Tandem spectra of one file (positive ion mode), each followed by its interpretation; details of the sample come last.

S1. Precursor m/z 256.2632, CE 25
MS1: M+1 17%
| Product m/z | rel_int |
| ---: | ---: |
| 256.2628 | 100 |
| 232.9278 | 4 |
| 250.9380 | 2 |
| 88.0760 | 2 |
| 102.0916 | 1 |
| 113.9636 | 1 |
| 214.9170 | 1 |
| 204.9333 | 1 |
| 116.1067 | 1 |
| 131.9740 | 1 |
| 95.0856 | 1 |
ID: Ion formula probably C16H34NO+. This spectrum alone may not be enough to confirm it. tR 225 s.

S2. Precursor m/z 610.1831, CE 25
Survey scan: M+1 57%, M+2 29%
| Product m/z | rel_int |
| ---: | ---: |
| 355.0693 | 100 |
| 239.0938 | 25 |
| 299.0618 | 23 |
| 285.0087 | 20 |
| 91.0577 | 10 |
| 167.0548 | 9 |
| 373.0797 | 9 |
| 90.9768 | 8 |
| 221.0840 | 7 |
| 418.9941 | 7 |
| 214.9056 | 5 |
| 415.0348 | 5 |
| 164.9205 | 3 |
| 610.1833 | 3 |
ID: Reads as siloxane background ion. Confidence 0.95. tR 226 s.

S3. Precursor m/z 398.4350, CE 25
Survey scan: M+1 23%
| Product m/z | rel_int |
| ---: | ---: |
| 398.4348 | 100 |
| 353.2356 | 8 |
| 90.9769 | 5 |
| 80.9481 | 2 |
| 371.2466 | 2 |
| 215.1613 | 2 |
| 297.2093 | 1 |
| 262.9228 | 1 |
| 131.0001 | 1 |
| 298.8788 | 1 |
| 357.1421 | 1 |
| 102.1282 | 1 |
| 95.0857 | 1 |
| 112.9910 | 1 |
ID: Small ions: 102.1282 C6H16N+, 95.0857 C7H11+. tR 229 s.

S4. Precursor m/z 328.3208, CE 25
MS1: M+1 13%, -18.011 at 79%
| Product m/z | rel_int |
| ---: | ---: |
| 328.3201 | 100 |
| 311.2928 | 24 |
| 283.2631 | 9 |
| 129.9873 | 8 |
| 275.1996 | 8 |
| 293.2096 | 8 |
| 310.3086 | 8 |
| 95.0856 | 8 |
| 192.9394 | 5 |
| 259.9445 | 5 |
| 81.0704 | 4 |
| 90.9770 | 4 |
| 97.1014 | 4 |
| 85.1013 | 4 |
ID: Composition C20H42NO2+; not identified further. tR 223 s.

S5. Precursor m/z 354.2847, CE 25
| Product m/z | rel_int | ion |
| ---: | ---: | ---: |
| 103.0755 | 100 | C5H11O2+ |
| 90.9770 | 14 |  |
| 214.1341 | 6 |  |
| 285.0098 | 6 |  |
| 119.0704 | 5 | C5H11O3+ |
| 175.1318 | 5 |  |
| 91.0576 | 5 |  |
| 309.2774 | 4 |  |
| 87.0443 | 4 | C4H7O2+ |
| 325.8739 | 4 |  |
| 163.1321 | 3 |  |
| 224.9564 | 3 |  |
| 80.9486 | 3 |  |
| 336.3251 | 3 |  |
ID: Ion formula probably C17H40NO6+. Confidence 0.67. tR 224 s.
Possible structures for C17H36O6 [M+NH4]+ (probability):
- 33% CCCCOCCOCCOCOCCOCCOCCCC
- 67% none of these

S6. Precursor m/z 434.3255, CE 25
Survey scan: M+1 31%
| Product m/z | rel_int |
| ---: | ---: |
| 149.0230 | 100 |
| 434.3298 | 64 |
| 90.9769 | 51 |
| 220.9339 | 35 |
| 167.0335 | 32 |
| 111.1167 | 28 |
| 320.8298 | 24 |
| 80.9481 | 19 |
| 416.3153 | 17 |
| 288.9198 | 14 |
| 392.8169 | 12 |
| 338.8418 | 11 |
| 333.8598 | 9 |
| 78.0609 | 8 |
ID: Losses from the precursor: H2O to 416.3153. Small ions: 149.0230 C8H5O3+, 111.1167 C8H15+. Possible markers: 149.0230 (phthalate). tR 228 s.

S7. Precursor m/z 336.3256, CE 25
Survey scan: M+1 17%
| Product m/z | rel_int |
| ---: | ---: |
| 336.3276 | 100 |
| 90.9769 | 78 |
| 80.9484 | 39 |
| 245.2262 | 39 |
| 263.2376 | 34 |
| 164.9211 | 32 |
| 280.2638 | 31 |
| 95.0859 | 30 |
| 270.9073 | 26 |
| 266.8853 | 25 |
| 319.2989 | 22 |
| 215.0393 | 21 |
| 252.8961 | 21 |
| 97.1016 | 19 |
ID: Ion formula probably C22H42NO+. A better scan would help confirm this. Some main peaks are unassigned, so the spectrum may be mixed. tR 229 s.

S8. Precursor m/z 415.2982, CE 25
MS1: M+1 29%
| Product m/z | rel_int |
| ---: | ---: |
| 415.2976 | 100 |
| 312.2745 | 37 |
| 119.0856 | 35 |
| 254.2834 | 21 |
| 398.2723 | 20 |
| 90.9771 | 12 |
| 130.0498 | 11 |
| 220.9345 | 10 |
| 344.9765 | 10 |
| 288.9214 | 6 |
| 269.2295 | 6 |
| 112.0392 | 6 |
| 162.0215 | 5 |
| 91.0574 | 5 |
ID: Ion C22H43N2O3S+, likely [M+H]+ of C22H42N2O3S; structure open. tR 226 s.

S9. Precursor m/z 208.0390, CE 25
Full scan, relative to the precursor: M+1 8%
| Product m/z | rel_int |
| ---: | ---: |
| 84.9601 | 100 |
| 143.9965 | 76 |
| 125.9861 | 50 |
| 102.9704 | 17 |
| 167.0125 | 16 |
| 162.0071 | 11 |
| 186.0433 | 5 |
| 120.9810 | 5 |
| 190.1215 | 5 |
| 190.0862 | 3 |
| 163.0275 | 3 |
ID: Reads as calcium adduct ion (CaC7H10N3O2+). Confidence 0.80. tR 225 s.

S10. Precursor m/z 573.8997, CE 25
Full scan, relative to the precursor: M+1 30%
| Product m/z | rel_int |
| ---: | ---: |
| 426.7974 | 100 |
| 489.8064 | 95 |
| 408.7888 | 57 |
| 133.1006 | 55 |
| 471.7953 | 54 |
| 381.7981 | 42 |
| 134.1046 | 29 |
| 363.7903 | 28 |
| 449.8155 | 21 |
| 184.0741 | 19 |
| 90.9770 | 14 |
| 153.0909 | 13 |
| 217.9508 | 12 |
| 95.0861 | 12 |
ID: Reads as inorganic or metal-containing ion. Confidence 0.80. tR 226 s.

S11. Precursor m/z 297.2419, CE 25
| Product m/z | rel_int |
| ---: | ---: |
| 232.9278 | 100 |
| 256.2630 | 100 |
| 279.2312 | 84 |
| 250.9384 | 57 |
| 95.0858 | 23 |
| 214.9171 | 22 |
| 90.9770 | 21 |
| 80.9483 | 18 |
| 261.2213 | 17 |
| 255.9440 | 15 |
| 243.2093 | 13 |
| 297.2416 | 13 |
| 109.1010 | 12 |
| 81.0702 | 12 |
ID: Composition C18H33O3+; not identified further. Some main peaks are unassigned, so the spectrum may be mixed. The spectrum may be mixed. tR 227 s.

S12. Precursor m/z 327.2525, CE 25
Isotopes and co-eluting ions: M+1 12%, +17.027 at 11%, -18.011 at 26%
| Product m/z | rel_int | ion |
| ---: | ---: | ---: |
| 327.2536 | 100 | precursor |
| 95.0858 | 29 | C7H11+ |
| 271.2253 | 29 |  |
| 81.0702 | 23 | C6H9+ |
| 217.1950 | 22 | C16H25+ |
| 109.1014 | 21 | C8H13+ |
| 89.0599 | 21 |  |
| 123.1170 | 18 | C9H15+ |
| 133.0861 | 18 |  |
| 97.1015 | 16 | C7H13+ |
| 235.2055 | 15 | C16H27O+ loss of C3H8O3 |
| 83.0860 | 14 | C6H11+ |
| 137.1327 | 14 | C10H17+ |
| 225.2211 | 14 | C15H29O+ |
ID: Composition C19H35O4+; not identified further. A better scan would help confirm this. Confidence 0.95. tR 227 s.

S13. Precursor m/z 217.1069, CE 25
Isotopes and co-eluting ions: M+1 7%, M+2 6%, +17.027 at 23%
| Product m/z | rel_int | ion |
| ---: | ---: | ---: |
| 217.1061 | 100 | precursor |
| 155.0700 | 58 | C8H11O3+ loss of C2H6O2 |
| 173.0806 | 56 | C8H13O4+ loss of C2H4O |
| 80.9483 | 33 |  |
| 111.0441 | 27 | C6H7O2+ |
| 90.9770 | 11 |  |
| 199.0954 | 10 |  |
| 129.0544 | 8 | C6H9O3+ loss of C4H8O2 |
| 89.0600 | 7 | C4H9O2+ |
| 133.1006 | 5 |  |
| 161.1320 | 5 |  |
| 101.0601 | 5 | C5H9O2+ |
| 147.1166 | 4 |  |
| 143.0700 | 4 | C7H11O3+ loss of C3H6O2 |
ID: Ion C10H17O5+, likely [M+H]+ of C10H16O5; structure open. Confidence 0.79. tR 224 s.
Possible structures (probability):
- 29% Lactone G (AA-DEG), O=C1CCCCC(=O)OCCOCCO1 as [M+H]+
- 5% bis(2-hydroxyethyl) hexanedioate, O=C(CCCCC(=O)OCCO)OCCO as [M+H-H2O]+
- 66% none of these

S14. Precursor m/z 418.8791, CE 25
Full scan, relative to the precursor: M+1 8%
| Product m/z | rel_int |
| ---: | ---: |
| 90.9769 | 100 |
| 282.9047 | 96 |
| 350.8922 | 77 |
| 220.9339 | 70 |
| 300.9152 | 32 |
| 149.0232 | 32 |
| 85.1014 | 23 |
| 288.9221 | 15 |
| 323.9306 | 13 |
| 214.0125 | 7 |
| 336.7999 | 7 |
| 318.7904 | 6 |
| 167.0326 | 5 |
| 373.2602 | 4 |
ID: Reads as inorganic or metal-containing ion. Confidence 0.80. tR 225 s.

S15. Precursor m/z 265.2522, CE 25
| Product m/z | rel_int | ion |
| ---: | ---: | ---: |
| 265.2522 | 100 | precursor |
| 100.0759 | 44 |  |
| 247.2412 | 28 | C18H31+ loss of H2O |
| 97.1014 | 19 | C7H13+ |
| 95.0858 | 18 | C7H11+ |
| 109.1014 | 16 | C8H13+ |
| 135.1167 | 15 | C10H15+ |
| 83.0858 | 15 | C6H11+ |
| 128.9537 | 13 |  |
| 81.0706 | 13 | C6H9+ |
| 121.1012 | 12 | C9H13+ |
| 247.1681 | 10 |  |
| 111.1167 | 9 | C8H15+ |
| 107.0856 | 8 | C8H11+ |
ID: Composition C18H33O+; not identified further. Confidence 1.00. The spectrum may be mixed. tR 223 s.

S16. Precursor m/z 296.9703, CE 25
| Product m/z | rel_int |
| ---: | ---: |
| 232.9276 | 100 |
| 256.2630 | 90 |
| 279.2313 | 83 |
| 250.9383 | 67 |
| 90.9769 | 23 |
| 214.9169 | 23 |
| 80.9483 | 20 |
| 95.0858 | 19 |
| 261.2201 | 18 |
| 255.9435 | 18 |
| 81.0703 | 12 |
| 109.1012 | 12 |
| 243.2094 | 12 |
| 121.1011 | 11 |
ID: Small ions: 95.0858 C7H11+, 81.0703 C6H9+. The spectrum may be mixed. tR 228 s.

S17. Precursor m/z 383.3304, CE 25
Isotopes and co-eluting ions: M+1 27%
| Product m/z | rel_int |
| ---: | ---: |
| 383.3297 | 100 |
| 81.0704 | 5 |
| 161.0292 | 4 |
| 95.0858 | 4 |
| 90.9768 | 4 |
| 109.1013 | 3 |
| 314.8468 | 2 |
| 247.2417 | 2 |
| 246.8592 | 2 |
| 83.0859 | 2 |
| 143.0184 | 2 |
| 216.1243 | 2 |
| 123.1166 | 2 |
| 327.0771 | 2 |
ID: Ion formula probably C27H43O+. This spectrum alone may not be enough to confirm it. tR 229 s.

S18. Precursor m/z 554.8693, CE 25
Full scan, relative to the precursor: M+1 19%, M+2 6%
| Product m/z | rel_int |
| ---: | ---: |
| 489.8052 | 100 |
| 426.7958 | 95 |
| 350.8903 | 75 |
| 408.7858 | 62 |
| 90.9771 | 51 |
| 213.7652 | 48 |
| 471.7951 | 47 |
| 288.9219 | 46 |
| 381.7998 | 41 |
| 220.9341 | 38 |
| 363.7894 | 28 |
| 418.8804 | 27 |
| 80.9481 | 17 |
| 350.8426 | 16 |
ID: Reads as inorganic or metal-containing ion. Confidence 0.80. tR 226 s.

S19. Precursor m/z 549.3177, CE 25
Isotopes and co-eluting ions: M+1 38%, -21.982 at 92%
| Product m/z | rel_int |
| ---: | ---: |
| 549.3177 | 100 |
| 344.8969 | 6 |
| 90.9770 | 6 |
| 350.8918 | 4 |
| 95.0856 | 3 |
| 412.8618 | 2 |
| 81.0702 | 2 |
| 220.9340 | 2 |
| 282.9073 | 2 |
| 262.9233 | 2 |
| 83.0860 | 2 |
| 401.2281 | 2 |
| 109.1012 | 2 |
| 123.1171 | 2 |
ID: Ion formula probably C32H46NaO6+. This ion alone may not settle the call. tR 225 s.

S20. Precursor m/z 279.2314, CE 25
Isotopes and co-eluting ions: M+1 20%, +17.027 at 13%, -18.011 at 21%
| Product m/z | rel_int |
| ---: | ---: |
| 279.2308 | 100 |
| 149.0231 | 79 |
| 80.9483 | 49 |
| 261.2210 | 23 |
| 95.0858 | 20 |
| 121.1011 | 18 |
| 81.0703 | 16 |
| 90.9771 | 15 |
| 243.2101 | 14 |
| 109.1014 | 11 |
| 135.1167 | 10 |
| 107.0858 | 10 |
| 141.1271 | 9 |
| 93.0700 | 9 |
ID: Composition C18H31O2+; not identified further. tR 227 s.

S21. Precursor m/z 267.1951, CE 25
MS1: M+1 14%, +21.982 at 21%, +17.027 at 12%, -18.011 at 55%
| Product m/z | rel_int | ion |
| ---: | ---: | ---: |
| 267.1951 | 100 | precursor |
| 220.9054 | 49 |  |
| 249.1850 | 46 | C16H25O2+ loss of H2O |
| 98.9846 | 22 |  |
| 244.9015 | 21 |  |
| 90.9767 | 19 |  |
| 226.8899 | 18 |  |
| 95.0857 | 18 | C7H11+ |
| 81.0704 | 16 | C6H9+ |
| 109.1013 | 15 | C8H13+ |
| 202.8951 | 13 |  |
| 135.1171 | 12 | C10H15+ |
| 239.2005 | 12 | C15H27O2+ loss of CO |
| 133.1010 | 11 | C10H13+ |
ID: Composition C16H27O3+; not identified further. Confidence 0.94. tR 223 s.

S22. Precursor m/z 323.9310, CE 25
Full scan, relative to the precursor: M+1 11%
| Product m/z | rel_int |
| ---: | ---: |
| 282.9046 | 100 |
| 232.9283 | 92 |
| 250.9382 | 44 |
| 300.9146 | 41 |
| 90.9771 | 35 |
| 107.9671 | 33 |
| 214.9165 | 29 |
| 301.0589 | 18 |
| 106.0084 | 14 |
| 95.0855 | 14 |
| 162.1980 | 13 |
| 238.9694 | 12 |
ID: Reads as inorganic or metal-containing ion. Confidence 0.80. tR 229 s.

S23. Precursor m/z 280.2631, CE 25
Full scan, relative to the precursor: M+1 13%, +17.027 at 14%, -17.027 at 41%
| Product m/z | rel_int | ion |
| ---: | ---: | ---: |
| 280.2632 | 100 | precursor |
| 263.2365 | 34 | C18H31O+ loss of NH3 |
| 245.2259 | 24 | C18H29+ loss of H2O + NH3 |
| 82.9453 | 16 |  |
| 90.9768 | 12 |  |
| 95.0858 | 11 | C7H11+ |
| 109.1012 | 10 | C8H13+ |
| 81.0703 | 10 | C6H9+ |
| 234.9614 | 7 |  |
| 216.9511 | 7 |  |
| 123.1166 | 6 | C9H15+ |
| 133.1008 | 6 | C10H13+ |
| 121.1012 | 6 | C9H13+ |
| 135.1165 | 6 | C10H15+ |
ID: Likely the lipid FA 18:2 amide (C18H33NO, [M+H]+). Confidence 0.76. tR 224 s.

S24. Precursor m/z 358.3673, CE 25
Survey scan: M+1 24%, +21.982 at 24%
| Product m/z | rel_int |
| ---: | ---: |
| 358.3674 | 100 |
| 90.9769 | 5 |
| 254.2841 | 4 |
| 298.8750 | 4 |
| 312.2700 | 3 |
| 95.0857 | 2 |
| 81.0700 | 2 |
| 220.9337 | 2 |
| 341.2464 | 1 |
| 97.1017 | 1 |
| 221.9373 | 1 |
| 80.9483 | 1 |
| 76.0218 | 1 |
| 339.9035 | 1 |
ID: Ion formula probably C22H48NO2+. This spectrum alone may not be enough to confirm it. tR 228 s.

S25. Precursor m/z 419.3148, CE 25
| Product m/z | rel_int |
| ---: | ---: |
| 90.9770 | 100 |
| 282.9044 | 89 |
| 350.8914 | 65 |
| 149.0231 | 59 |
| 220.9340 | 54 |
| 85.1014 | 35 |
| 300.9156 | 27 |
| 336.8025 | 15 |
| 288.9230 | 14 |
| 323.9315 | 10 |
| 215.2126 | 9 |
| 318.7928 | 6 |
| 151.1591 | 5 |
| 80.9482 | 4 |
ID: Composition C26H43O4+; not identified further. Some main peaks are unassigned, so the spectrum may be mixed. The spectrum may be mixed. tR 228 s.

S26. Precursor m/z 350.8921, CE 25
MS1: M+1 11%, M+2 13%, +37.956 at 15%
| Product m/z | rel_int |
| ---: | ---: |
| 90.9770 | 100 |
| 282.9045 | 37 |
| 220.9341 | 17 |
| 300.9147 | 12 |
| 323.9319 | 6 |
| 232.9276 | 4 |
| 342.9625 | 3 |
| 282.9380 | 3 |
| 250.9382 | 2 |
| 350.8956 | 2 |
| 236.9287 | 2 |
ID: Reads as inorganic or metal-containing ion. Confidence 0.80. tR 229 s.

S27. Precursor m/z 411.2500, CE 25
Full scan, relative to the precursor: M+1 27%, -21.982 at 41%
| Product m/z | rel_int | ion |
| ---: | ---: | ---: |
| 411.2509 | 100 | precursor |
| 299.1244 | 12 |  |
| 90.9769 | 7 |  |
| 301.1415 | 5 | C16H22NaO4+ |
| 95.0858 | 4 | C7H11+ |
| 82.9453 | 4 |  |
| 109.1014 | 3 | C8H13+ |
| 189.0152 | 3 | C8H6NaO4+ |
| 171.0056 | 3 |  |
| 81.0699 | 3 | C6H9+ |
| 155.1432 | 3 | C10H19O+ |
| 183.1745 | 3 | C12H23O+ |
| 220.9346 | 3 |  |
| 80.9482 | 2 |  |
ID: Ion C24H36NaO4+, likely [M+Na]+ of C24H36O4; structure open. Confidence 0.74. tR 227 s.
Possible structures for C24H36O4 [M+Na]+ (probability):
- 41% 2-O-(2-cyclohexylethyl) 1-O-octyl benzene-1,2-dicarboxylate, CCCCCCCCOC(=O)c1ccccc1C(=O)OCCC1CCCCC1
- 4% CCCCC(CC)COC(=O)c1ccccc1C(=O)OCCC1CCCCC1
- 55% none of these

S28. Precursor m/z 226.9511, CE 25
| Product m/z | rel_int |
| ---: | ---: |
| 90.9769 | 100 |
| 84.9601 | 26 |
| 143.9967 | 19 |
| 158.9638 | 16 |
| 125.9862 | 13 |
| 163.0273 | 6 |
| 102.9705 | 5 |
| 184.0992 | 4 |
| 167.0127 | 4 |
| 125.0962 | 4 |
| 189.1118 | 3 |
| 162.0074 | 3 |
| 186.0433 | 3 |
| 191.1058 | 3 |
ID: Reads as inorganic or metal-containing ion. Confidence 0.80. The spectrum may be mixed. tR 225 s.

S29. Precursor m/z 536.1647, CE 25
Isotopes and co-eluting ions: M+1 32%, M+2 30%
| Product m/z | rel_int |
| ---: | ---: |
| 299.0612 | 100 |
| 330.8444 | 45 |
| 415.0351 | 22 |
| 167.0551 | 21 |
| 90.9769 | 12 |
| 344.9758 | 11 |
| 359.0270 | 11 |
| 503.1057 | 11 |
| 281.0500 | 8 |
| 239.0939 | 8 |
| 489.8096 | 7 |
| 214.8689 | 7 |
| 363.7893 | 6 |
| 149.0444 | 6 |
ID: Reads as siloxane background ion. Confidence 0.95. tR 228 s.

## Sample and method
Organism: Homo sapiens
Acquired on: ABI Sciex 6600 TripleTOF
Run details: material: Cultured cells; genotype: circLARP2 knockout; strain: PLC/PRF/5 (PLC) hepatocellular carcinoma cell line; chromatography: HILIC; ACQUITY UPLC BEH Amide (100 x 2.1mm,1.7um)
Project: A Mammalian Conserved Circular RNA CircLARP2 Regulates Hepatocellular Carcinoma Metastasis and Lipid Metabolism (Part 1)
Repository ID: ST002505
